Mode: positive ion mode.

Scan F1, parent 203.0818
77.037 : 7
86.097 : 7
103.052 : 6
122.074 : 6
129.045 : 8 = C8H5N2+
130.065 : 12 = C9H8N+
139.897 : 5
146.043 : 6
147.054 : 7
161.082 : 5
175.050 : 6 = C9H7N2O2+
185.071 : 100 = C11H9N2O+
186.077 : 14
203.081 : 41 = precursor
Which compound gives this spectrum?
Likely Vasicinone, O=c1c2ccccc2nc2n1CCC2O (C11H10N2O2, [M+H]+). This scan alone may not settle the call. Confidence 0.82. Retention time: 664 s.
Structure candidates for C11H10N2O2 [M+H]+, most likely first: Vasicinone, O=c1c2ccccc2nc2n1CCC2O, p=82%; none of these, p=18%

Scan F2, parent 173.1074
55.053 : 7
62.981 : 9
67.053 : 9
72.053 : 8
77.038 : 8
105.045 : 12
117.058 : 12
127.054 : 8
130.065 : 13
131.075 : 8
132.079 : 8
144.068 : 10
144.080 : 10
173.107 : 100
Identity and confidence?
Ion formula C11H13N2+; adduct and structure open. Retention time: 664 s.

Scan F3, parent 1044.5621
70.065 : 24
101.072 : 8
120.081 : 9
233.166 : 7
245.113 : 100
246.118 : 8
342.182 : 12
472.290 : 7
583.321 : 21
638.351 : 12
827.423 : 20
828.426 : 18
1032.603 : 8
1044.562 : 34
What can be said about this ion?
Low-mass fragments fit 120.081 C8H10N+, 70.065 C4H8N+. Often a marker: 70.065 (proline immonium); isomers are possible. Retention time: 666 s.

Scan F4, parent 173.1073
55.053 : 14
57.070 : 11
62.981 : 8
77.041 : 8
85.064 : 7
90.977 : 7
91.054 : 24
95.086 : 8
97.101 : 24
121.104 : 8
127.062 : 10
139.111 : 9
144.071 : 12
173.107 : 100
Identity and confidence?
Best ion formula, uncertain: C11H13N2+. Retention time: 666 s.

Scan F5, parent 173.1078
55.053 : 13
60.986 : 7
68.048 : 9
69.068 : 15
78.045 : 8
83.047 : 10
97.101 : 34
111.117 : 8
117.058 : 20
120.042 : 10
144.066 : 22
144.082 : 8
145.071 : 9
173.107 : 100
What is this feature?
Best ion formula, uncertain: C11H13N2+. Retention time: 666 s.

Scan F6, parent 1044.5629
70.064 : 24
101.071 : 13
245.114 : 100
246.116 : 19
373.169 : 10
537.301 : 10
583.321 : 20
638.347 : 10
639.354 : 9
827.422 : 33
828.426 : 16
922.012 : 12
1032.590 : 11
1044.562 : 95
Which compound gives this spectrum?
Low-mass fragments fit 101.071 C4H9N2O+. Retention time: 667 s.

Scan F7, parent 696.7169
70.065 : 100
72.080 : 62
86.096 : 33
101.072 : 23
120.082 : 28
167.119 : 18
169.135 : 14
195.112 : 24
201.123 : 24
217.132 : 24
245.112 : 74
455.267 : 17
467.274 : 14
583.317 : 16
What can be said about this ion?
Low-mass fragments fit 101.072 C4H9N2O+, 86.096 C5H12N+, 72.080 C4H10N+, 70.065 C4H8N+. Often a marker: 86.096 (leucine or isoleucine immonium), 70.065 (proline immonium); isomers are possible. Retention time: 667 s.

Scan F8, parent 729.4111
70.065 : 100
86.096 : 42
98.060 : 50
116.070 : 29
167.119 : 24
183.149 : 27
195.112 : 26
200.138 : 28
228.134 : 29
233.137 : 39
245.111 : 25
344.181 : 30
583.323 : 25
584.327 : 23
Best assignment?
Low-mass fragments fit 116.070 C5H10NO2+, 98.060 C5H8NO+, 86.096 C5H12N+, 70.065 C4H8N+. Often a marker: 86.096 (leucine or isoleucine immonium), 70.065 (proline immonium); isomers are possible. Retention time: 667 s.

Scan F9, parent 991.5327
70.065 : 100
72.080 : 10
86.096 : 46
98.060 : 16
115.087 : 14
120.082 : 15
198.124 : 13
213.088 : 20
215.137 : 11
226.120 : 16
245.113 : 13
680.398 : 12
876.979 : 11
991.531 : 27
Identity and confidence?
Low-mass fragments fit 115.087 C5H11N2O+, 98.060 C5H8NO+, 86.096 C5H12N+, 70.065 C4H8N+. Often a marker: 86.096 (leucine or isoleucine immonium), 70.065 (proline immonium); isomers are possible. Retention time: 667 s.

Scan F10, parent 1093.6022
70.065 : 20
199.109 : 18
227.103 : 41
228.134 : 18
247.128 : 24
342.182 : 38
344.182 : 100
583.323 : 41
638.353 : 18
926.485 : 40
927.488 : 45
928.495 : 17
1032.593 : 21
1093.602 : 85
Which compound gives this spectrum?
Low-mass fragments fit 70.065 C4H8N+. Often a marker: 70.065 (proline immonium); isomers are possible. Retention time: 667 s.

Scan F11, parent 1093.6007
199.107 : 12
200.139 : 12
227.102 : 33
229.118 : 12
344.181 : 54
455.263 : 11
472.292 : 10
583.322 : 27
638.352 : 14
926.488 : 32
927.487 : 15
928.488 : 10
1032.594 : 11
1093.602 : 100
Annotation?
Unassigned. Retention time: 668 s.

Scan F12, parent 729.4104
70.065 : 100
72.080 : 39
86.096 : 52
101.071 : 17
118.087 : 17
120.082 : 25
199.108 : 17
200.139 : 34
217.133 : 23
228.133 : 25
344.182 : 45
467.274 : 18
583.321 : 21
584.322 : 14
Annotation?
Low-mass fragments fit 101.071 C4H9N2O+, 72.080 C4H10N+, 70.065 C4H8N+. Often a marker: 70.065 (proline immonium); isomers are possible. Retention time: 668 s.

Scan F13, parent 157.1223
55.016 : 7
55.054 : 100 = C4H7+
57.069 : 12 = C4H9+
59.050 : 17 = C3H7O+
69.033 : 8 = C4H5O+
69.069 : 72 = C5H9+
72.986 : 13
79.020 : 23
83.049 : 11 = C5H7O+
85.065 : 13 = C5H9O+
97.102 : 65 = C7H13+
98.106 : 18
116.976 : 9
139.112 : 10 = C9H15O+
Which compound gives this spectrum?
Likely formula C9H16O2 ([M+H]+, ion C9H17O2+). Class: Lactones. Confidence 0.89. Retention time: 668 s.

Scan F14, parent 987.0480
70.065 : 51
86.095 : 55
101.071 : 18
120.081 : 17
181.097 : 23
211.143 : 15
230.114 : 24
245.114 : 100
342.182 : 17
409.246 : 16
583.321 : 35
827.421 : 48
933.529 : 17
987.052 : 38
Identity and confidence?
Low-mass fragments fit 120.081 C8H10N+, 101.071 C4H9N2O+, 70.065 C4H8N+. Often a marker: 120.081 (phenylalanine immonium), 70.065 (proline immonium); isomers are possible. Retention time: 669 s.

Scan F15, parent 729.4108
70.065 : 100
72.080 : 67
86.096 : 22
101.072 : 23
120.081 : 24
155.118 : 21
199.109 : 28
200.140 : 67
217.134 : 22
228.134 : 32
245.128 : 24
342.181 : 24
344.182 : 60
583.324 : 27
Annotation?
Low-mass fragments fit 120.081 C8H10N+, 101.072 C4H9N2O+, 72.080 C4H10N+, 70.065 C4H8N+. Often a marker: 120.081 (phenylalanine immonium), 70.065 (proline immonium); isomers are possible. Retention time: 669 s.

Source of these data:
Organism or sample type: Pseudomonas aeruginosa
Mass spectrometer: timsTOF Pro
Run details: medium: LB medium; extract: methanol; time: grown to OD600 about 2; material: bacterial cell pellet; strain: isolate ESP046; method: reversed-phase C18 LC-MS, ESI positive, timsTOF Pro
Dataset: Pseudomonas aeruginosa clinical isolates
